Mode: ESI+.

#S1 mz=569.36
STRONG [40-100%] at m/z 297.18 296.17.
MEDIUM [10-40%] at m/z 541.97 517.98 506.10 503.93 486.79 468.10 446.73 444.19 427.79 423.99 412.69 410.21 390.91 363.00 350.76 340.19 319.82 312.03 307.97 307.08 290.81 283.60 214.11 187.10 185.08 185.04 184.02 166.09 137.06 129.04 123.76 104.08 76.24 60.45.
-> Tentative composition C27H49N6O7+. This spectrum alone may not be enough to confirm it. Retention time: 315 s.

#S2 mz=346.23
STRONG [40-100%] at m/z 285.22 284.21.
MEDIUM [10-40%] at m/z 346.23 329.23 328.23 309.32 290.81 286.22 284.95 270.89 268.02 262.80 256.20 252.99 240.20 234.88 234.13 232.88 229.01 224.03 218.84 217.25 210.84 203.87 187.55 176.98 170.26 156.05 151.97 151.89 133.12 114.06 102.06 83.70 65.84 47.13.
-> Tentative composition C16H32N3O5+. This spectrum alone may not be enough to confirm it. Retention time: 320 s.

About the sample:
Organism listed for the study: Bryozoans and Tunicates
Instrument: maXis
Preparation in this study: Extracted with ethyl acetate and methanol; UPLC-MS/MS on a Bruker maXis qTOF.
Study design: Benthic interaction samples (mostly bryozoans and tunicates) were collected from ARMS plates in Moorea.
Extract: ethyl acetate and methanol
Setting: ARMS plates, Moorea, Pacific Ocean
Method: UPLC-MS/MS qTOF maXis
Project: Moorea Interactions 2014 UPLC-MS/MS qTOF Maxis
Keywords: Test complete submission
